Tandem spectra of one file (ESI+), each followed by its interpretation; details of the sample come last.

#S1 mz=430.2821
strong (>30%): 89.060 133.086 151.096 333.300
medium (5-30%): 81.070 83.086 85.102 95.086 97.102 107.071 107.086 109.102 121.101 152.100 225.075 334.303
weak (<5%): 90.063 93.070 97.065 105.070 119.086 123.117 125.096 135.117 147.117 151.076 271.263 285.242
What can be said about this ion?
Tentatively 2-[2-(2-tridecoxyethoxy)ethoxy]ethyl hydrogen sulfate, CCCCCCCCCCCCCOCCOCCOCCOS(=O)(=O)O or a related isomer (C19H40O7S, [M+NH4]+). Class: Organic sulfuric acids and derivatives. RT 5.6 min.
Structure candidates for C19H40O7S [M+NH4]+, most likely first: 2-[2-(2-tridecoxyethoxy)ethoxy]ethyl hydrogen sulfate, CCCCCCCCCCCCCOCCOCCOCCOS(=O)(=O)O: 70% | not listed: 30%
Annotated peaks: 333.300 C19H41O4+ loss of H3NO3S | 151.096 C6H15O4+ | 135.117 C10H15+ | 133.086 C6H13O3+ | 121.101 C9H13+ | 109.102 C8H13+ | 107.086 C8H11+ | 107.071 C4H11O3+ | 97.102 C7H13+ | 95.086 C7H11+ | 93.070 C7H9+ | 89.060 C4H9O2+ | 85.102 C6H13+ | 83.086 C6H11+ | 81.070 C6H9+

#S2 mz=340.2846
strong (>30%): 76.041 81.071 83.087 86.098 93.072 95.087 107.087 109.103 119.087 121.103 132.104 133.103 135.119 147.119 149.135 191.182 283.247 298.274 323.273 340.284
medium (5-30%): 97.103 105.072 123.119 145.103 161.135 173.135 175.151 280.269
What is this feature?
Composition C20H38NO3+; not identified further. This ion alone may not settle the call. Much of the strong signal is not assigned to this ion. RT 5.6 min.

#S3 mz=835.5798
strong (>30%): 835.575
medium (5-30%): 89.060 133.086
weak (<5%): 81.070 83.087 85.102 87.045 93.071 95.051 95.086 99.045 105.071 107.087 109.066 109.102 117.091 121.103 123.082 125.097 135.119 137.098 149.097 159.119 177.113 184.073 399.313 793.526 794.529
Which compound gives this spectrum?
Fragments with one fitting formula: 133.086 C6H13O3+, 125.097 C8H13O+, 117.091 C6H13O2+, 95.086 C7H11+, 89.060 C4H9O2+, 87.045 C4H7O2+, 85.102 C6H13+, 81.070 C6H9+. RT 5.6 min.

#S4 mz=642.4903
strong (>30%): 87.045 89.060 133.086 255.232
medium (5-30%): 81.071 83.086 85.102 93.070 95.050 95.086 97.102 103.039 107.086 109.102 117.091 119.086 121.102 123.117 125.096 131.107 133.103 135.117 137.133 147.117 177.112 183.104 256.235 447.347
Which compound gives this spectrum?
Fragments with one fitting formula: 147.117 C11H15+, 137.133 C10H17+, 135.117 C10H15+, 133.086 C6H13O3+, 131.107 C7H15O2+, 125.096 C8H13O+, 123.117 C9H15+, 121.102 C9H13+, 119.086 C9H11+, 117.091 C6H13O2+, 109.102 C8H13+, 107.086 C8H11+, 103.039 C4H7O3+, 97.102 C7H13+, 95.086 C7H11+, 95.050 C6H7O+, 93.070 C7H9+, 89.060 C4H9O2+, 87.045 C4H7O2+, 85.102 C6H13+, 83.086 C6H11+, 81.071 C6H9+. RT 5.7 min.

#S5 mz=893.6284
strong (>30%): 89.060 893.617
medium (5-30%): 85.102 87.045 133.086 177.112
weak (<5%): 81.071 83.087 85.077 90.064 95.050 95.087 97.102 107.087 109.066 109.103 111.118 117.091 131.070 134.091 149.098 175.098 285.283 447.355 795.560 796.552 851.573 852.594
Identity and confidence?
Fragments with one fitting formula: 117.091 C6H13O2+, 89.060 C4H9O2+, 87.045 C4H7O2+, 85.102 C6H13+. RT 5.7 min.

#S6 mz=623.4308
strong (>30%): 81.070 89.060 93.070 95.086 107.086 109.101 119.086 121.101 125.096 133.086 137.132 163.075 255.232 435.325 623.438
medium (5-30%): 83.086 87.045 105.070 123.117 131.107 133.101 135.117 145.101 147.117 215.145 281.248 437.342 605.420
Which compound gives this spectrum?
Losses from the precursor: H2O to 605.420. Fragments with one fitting formula: 147.117 C11H15+, 145.101 C11H13+, 137.132 C10H17+, 135.117 C10H15+, 133.101 C10H13+, 131.107 C7H15O2+, 125.096 C8H13O+, 123.117 C9H15+, 121.101 C9H13+, 119.086 C9H11+, 109.101 C8H13+, 107.086 C8H11+, 105.070 C8H9+, 95.086 C7H11+, 93.070 C7H9+, 89.060 C4H9O2+, 87.045 C4H7O2+, 83.086 C6H11+, 81.070 C6H9+. RT 5.6 min.

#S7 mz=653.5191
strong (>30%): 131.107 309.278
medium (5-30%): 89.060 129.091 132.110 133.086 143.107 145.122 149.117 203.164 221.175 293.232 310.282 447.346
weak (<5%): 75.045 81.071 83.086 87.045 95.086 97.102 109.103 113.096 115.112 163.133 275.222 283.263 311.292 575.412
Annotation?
Fragments with one fitting formula: 149.117 C7H17O3+, 133.086 C6H13O3+, 131.107 C7H15O2+, 129.091 C7H13O2+, 89.060 C4H9O2+. Ranked ion formulas (unconfirmed): C35H73O10+ 0.37. RT 5.9 min.

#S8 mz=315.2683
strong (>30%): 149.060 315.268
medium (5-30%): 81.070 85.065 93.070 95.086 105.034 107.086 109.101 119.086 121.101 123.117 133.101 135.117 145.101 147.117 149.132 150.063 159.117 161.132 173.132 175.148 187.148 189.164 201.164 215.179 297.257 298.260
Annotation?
Composition C22H35O+; not identified further. Class: Steroids and steroid derivatives. RT 5.6 min.
Structure candidates for C22H34O [M+H]+, most likely first: CC(=O)C1CCC2C3CC=C4CC(C)CCC4(C)C3CCC12C: 16% | not listed: 84%
Annotated peaks: 315.268 precursor | 297.257 C22H33+ loss of H2O | 215.179 C16H23+ loss of C6H12O | 201.164 C15H21+ loss of C7H14O | 189.164 C14H21+ loss of C8H14O | 187.148 C14H19+ loss of C8H16O | 175.148 C13H19+ loss of C9H16O | 173.132 C13H17+ loss of C9H18O | 161.132 C12H17+ loss of C10H18O | 159.117 C12H15+ loss of C10H20O | 149.132 C11H17+ loss of C11H18O | 147.117 C11H15+ loss of C11H20O | 145.101 C11H13+ loss of C11H22O | 135.117 C10H15+ loss of C12H20O | 133.101 C10H13+ loss of C12H22O | 123.117 C9H15+ loss of C13H20O | 121.101 C9H13+ loss of C13H22O | 119.086 C9H11+ loss of C13H24O | 109.101 C8H13+ | 107.086 C8H11+ | 105.034 C7H5O+ | 95.086 C7H11+ | 93.070 C7H9+ | 85.065 C5H9O+ | 81.070 C6H9+

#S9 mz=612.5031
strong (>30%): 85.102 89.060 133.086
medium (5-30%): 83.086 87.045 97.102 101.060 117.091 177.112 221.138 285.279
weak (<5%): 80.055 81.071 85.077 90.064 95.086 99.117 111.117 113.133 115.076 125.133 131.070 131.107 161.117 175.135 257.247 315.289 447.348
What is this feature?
Likely formula C32H66O9 ([M+NH4]+, ion C32H70NO9+). Class: Organooxygen compounds. RT 5.9 min.
Structure candidates for C32H66O9 [M+NH4]+, most likely first: CCCCCCCCCCCCCOCCOCCOCCOCCOCCOCCOCCOCCOC(C)C: 20% | CCCCCCCCCCCCCOCC(C)OCC(C)OCC(C)OCCOCCOCCOCCOCCO: 18% | not listed: 62%
Annotated peaks: 285.279 C18H37O2+ | 131.107 C7H15O2+ | 117.091 C6H13O2+ | 111.117 C8H15+ | 101.060 C5H9O2+ | 97.102 C7H13+ | 87.045 C4H7O2+ | 85.102 C6H13+ | 83.086 C6H11+

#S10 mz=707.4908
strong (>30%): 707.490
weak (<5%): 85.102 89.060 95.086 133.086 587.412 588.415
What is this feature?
Likely formula C35H72O12 ([M+Na]+, ion C35H72NaO12+). This ion alone may not settle the call. RT 5.5 min.
Annotated peaks: 707.490 precursor | 587.412 C30H60NaO9+ loss of C5H12O3 | 133.086 C6H13O3+ | 95.086 C7H11+ | 89.060 C4H9O2+ | 85.102 C6H13+

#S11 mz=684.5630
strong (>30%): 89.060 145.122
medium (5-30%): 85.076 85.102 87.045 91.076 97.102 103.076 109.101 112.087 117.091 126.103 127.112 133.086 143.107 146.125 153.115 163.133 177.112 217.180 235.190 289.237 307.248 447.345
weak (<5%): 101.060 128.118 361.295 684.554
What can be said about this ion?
Ion formula probably C36H78NO10+. RT 6.0 min.
Structure candidates for C36H74O10 [M+NH4]+, most likely first: OCCCCOCCCCOCCCCOCCCCOCCCCOCCCCOCCCCOCCCCOCCCCO: 22% | not listed: 78%
Annotated peaks: 361.295 C20H41O5+ | 307.248 C16H35O5+ | 289.237 C16H33O4+ | 235.190 C12H27O4+ | 217.180 C12H25O3+ | 163.133 C8H19O3+ | 145.122 C8H17O2+ | 143.107 C8H15O2+ | 127.112 C8H15O+ | 117.091 C6H13O2+ | 109.101 C8H13+ | 103.076 C5H11O2+ | 101.060 C5H9O2+ | 97.102 C7H13+ | 91.076 C4H11O2+ | 87.045 C4H7O2+ | 85.102 C6H13+

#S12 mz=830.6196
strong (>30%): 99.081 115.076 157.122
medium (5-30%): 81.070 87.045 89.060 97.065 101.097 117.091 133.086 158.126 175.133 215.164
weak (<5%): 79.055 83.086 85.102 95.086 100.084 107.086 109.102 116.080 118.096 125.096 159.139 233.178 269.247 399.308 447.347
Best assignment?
Ion formula probably C42H88NO14+. RT 5.6 min.
Structure candidates for C42H84O14 [M+NH4]+, most likely first: C=CCOCC(C)OCC(C)OCC(C)OCC(C)OCC(C)OCC(C)OCC(C)OCC(C)OCC(C)OCC(C)OCC(C)OCC(C)OCC(C)O (in silico): 15% | not listed: 85%
Annotated peaks: 447.347 C28H47O4+ | 215.164 C12H23O3+ | 175.133 C9H19O3+ | 157.122 C9H17O2+ | 133.086 C6H13O3+ | 117.091 C6H13O2+ | 115.076 C6H11O2+ | 101.097 C6H13O+ | 99.081 C6H11O+ | 97.065 C6H9O+ | 89.060 C4H9O2+ | 87.045 C4H7O2+ | 81.070 C6H9+

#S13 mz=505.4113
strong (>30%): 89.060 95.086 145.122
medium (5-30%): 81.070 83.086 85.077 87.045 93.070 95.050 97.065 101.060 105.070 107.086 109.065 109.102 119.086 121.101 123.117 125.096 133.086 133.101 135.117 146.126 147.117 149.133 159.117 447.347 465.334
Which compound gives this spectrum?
Ion formula probably C28H57O7+. This ion alone may not settle the call. RT 5.7 min.
Annotated peaks: 159.117 C12H15+ | 149.133 C11H17+ | 147.117 C11H15+ | 145.122 C8H17O2+ | 135.117 C10H15+ | 133.101 C10H13+ | 125.096 C8H13O+ | 123.117 C9H15+ | 121.101 C9H13+ | 119.086 C9H11+ | 109.102 C8H13+ | 109.065 C7H9O+ | 107.086 C8H11+ | 105.070 C8H9+ | 101.060 C5H9O2+ | 97.065 C6H9O+ | 95.086 C7H11+ | 95.050 C6H7O+ | 93.070 C7H9+ | 87.045 C4H7O2+ | 83.086 C6H11+ | 81.070 C6H9+

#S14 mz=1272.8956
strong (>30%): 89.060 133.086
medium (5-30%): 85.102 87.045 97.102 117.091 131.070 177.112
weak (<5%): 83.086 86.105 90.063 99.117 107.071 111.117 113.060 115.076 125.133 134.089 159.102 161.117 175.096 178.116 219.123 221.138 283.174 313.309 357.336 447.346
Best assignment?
Tentatively CCCCCCCCCCCCCCCCOCCOCCOCCOCCOCCOCCOCCOCCOCCOCCOCCOCCOCCOCCOCCOCCOCCOCCOCCOCCOCCOCCOCCO or a related isomer (C62H126O24, [M+NH4]+). RT 5.9 min.
Structure candidates for C62H126O24 [M+NH4]+, most likely first: CCCCCCCCCCCCCCCCOCCOCCOCCOCCOCCOCCOCCOCCOCCOCCOCCOCCOCCOCCOCCOCCOCCOCCOCCOCCOCCOCCOCCO: 34% | not listed: 66%
Annotated peaks: 177.112 C8H17O4+ | 133.086 C6H13O3+ | 131.070 C6H11O3+ | 117.091 C6H13O2+ | 97.102 C7H13+ | 89.060 C4H9O2+ | 87.045 C4H7O2+ | 85.102 C6H13+ | 83.086 C6H11+

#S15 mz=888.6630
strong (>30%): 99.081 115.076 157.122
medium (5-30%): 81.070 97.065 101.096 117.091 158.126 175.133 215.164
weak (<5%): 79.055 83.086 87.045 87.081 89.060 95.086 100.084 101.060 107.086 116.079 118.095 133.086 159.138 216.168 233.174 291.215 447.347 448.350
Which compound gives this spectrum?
Fragments with one fitting formula: 117.091 C6H13O2+, 115.076 C6H11O2+, 101.096 C6H13O+, 99.081 C6H11O+, 97.065 C6H9O+, 81.070 C6H9+. RT 5.7 min.

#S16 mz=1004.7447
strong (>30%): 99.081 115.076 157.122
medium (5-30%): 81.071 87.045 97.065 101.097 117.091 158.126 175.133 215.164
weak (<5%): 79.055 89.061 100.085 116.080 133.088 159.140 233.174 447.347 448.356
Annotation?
Fragments with one fitting formula: 117.091 C6H13O2+, 115.076 C6H11O2+, 101.097 C6H13O+, 99.081 C6H11O+, 97.065 C6H9O+, 87.045 C4H7O2+, 81.071 C6H9+. RT 5.9 min.

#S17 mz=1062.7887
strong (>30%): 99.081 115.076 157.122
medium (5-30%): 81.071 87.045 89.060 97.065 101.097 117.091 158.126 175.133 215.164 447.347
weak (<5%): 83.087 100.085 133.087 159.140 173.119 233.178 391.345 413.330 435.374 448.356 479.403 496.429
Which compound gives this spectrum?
Fragments with one fitting formula: 117.091 C6H13O2+, 115.076 C6H11O2+, 101.097 C6H13O+, 99.081 C6H11O+, 97.065 C6H9O+, 89.060 C4H9O2+, 87.045 C4H7O2+, 81.071 C6H9+. RT 6.0 min.

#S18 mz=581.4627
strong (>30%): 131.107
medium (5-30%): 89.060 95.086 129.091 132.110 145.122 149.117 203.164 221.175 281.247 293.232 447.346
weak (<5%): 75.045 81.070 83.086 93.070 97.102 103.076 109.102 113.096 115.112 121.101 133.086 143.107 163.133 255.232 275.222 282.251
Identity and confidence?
Ranked ion formulas (unconfirmed): C31H65O9+ 0.68. The first would be C31H64O9 as [M+H]+. Assuming C31H65O9+: peaks explained: 293.232 C15H33O5+, 281.247 C18H33O2+, 221.175 C11H25O4+, 203.164 C11H23O3+, 149.117 C7H17O3+, 145.122 C8H17O2+, 131.107 C7H15O2+, 129.091 C7H13O2+, 109.102 C8H13+, 95.086 C7H11+, 75.045 C3H7O2+. RT 5.7 min.

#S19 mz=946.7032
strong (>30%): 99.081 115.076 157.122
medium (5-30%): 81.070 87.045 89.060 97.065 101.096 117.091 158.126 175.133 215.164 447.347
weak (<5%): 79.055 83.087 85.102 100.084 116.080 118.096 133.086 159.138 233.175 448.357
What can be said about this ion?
Ion formula probably C48H100NO16+. RT 5.8 min.
Structure candidates for C48H96O16 [M+NH4]+, most likely first: C=CCOCC(C)OCC(C)OCC(C)OCC(C)OCC(C)OCC(C)OCC(C)OCC(C)OCC(C)OCC(C)OCC(C)OCC(C)OCC(C)OCC(C)OCC(C)O (in silico): 10% | C=CCOC(C)COC(C)COC(C)COC(C)COC(C)COC(C)COC(C)COC(C)COC(C)COC(C)COC(C)COC(C)COC(C)COC(C)COC(C)CO (in silico): 4% | not listed: 86%
Annotated peaks: 447.347 C28H47O4+ | 233.175 C12H25O4+ | 215.164 C12H23O3+ | 175.133 C9H19O3+ | 157.122 C9H17O2+ | 133.086 C6H13O3+ | 117.091 C6H13O2+ | 115.076 C6H11O2+ | 101.096 C6H13O+ | 99.081 C6H11O+ | 97.065 C6H9O+ | 89.060 C4H9O2+ | 87.045 C4H7O2+ | 81.070 C6H9+

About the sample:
Sample origin: Homo sapiens
MS platform: Q Exactive
Preparation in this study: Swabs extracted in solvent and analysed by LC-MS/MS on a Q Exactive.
Sample metadata: material: skin swab; area: left
Study: MS Group 3 through 3
